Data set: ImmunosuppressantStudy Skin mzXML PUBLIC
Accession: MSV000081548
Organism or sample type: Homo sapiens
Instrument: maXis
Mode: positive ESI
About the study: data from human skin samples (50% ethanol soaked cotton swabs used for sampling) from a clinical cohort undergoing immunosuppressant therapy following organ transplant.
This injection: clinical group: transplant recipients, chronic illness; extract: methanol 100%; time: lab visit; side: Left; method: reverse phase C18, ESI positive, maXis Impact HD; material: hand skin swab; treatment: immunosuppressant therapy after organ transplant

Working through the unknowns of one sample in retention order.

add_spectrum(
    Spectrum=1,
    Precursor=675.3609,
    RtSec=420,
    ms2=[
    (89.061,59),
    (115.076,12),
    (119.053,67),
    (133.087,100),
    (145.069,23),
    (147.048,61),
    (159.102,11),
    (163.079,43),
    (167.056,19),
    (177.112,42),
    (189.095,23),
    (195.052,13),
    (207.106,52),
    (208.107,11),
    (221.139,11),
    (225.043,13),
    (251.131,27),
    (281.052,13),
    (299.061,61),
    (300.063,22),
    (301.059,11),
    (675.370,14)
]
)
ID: Fragments with one fitting formula: 115.076 C6H11O2+.

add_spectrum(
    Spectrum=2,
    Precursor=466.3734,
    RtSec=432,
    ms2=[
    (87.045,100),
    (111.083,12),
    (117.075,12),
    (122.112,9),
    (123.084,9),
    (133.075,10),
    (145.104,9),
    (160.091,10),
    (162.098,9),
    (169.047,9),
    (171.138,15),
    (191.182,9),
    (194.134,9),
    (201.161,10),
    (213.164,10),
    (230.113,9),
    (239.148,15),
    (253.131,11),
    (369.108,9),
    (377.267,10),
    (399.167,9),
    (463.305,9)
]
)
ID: Fragments with one fitting formula: 87.045 C4H7O2+. Ranked ion formulas (unconfirmed): C24H52NO7+ (34% of fragment height).

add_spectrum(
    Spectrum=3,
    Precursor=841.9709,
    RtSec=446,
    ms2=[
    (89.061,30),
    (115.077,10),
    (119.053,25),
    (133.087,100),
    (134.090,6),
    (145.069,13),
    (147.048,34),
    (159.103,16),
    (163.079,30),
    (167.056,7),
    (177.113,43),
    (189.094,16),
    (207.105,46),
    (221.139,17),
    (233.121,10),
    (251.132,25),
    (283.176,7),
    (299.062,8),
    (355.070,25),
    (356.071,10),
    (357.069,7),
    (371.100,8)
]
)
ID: Fragments with one fitting formula: 159.103 C8H15O3+.

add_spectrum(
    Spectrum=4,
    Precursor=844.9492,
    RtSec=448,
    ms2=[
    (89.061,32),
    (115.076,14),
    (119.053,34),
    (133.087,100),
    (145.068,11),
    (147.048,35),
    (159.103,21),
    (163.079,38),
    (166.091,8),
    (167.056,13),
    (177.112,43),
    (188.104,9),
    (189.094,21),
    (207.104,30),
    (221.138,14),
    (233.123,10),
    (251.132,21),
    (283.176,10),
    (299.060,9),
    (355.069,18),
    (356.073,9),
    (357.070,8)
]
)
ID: Fragments with one fitting formula: 115.076 C6H11O2+.

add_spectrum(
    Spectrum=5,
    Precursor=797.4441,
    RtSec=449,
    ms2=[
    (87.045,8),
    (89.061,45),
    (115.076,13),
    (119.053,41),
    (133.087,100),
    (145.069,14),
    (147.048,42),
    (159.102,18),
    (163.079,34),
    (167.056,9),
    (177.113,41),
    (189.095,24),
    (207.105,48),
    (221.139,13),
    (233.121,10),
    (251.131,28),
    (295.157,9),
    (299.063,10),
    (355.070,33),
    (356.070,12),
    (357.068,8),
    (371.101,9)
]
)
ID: Fragments with one fitting formula: 159.102 C8H15O3+, 115.076 C6H11O2+.

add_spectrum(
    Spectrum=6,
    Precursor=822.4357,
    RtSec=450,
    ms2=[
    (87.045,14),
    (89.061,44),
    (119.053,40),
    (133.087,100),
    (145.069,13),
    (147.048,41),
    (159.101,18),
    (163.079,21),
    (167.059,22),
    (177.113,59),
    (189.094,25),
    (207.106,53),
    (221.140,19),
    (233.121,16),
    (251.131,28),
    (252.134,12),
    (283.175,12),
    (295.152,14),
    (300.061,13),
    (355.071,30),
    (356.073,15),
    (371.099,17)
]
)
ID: Unknown.

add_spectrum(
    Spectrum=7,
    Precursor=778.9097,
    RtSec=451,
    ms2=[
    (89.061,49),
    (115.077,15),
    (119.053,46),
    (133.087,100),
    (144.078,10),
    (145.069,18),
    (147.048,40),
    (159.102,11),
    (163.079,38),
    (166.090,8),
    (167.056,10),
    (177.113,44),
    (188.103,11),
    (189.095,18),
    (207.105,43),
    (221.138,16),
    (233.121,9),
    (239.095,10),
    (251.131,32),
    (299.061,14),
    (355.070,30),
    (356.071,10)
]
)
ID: Fragments with one fitting formula: 159.102 C8H15O3+.

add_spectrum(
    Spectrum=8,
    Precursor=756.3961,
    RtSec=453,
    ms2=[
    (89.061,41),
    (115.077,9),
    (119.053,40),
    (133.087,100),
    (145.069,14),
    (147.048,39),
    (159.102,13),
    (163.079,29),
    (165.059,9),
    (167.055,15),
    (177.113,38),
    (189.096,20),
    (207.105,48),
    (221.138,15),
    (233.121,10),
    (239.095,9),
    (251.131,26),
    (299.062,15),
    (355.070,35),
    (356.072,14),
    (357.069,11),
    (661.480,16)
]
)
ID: No annotation.

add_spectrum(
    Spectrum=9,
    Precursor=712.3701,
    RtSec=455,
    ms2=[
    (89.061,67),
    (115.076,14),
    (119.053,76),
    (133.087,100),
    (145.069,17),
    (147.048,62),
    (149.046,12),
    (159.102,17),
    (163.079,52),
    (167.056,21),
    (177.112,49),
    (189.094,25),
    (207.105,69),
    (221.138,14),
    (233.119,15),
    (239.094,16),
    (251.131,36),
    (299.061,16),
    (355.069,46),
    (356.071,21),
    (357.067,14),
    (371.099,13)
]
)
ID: Fragments with one fitting formula: 115.076 C6H11O2+, 89.061 C4H9O2+. Possible markers: 89.061 (polyethylene glycol unit).

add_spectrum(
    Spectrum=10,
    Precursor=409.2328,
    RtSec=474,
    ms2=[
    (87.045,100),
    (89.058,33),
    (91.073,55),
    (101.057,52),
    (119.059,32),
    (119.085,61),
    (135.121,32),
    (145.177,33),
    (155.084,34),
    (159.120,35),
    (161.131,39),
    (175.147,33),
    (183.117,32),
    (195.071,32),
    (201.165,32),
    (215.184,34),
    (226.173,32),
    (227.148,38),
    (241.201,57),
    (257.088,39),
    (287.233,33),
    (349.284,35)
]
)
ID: Fragments with one fitting formula: 119.085 C9H11+, 87.045 C4H7O2+.

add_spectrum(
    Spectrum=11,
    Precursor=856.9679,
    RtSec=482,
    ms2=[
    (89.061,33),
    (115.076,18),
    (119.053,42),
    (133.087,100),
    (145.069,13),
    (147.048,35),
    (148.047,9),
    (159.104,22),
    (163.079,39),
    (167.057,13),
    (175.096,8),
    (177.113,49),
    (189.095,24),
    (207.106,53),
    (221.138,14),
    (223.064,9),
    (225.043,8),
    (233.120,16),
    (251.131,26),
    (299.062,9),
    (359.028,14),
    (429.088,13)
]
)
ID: Fragments with one fitting formula: 115.076 C6H11O2+.

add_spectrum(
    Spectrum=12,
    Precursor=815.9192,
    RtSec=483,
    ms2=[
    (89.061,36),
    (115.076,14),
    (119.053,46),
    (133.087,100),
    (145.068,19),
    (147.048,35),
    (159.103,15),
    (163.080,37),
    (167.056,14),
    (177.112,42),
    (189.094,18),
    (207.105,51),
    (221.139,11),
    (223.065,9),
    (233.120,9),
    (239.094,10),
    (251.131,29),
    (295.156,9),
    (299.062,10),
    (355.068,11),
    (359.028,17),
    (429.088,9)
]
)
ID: Fragments with one fitting formula: 115.076 C6H11O2+.

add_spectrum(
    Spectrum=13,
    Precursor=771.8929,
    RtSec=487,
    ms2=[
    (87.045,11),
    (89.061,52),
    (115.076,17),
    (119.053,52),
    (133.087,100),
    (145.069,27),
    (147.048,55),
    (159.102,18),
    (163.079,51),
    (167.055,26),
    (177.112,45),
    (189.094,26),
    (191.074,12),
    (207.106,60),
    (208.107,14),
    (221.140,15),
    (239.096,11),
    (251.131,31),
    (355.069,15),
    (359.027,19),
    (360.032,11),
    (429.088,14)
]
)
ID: Fragments with one fitting formula: 159.102 C8H15O3+, 115.076 C6H11O2+.

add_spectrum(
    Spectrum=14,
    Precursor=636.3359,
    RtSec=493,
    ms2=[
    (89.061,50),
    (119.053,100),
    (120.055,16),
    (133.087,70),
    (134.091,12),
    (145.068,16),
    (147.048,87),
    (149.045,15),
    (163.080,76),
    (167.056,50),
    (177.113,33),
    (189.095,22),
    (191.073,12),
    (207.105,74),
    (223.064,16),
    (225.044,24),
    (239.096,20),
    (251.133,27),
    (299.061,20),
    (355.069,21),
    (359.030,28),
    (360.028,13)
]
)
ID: Unassigned.

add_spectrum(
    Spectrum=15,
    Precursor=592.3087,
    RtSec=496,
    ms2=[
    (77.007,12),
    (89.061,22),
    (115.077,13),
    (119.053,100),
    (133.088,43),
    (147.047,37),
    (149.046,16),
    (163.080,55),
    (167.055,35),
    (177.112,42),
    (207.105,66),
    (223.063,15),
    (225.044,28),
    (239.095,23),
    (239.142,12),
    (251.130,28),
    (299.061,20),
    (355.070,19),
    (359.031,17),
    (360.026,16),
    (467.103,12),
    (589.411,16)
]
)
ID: Fragments with one fitting formula: 89.061 C4H9O2+. Possible markers: 89.061 (polyethylene glycol unit).
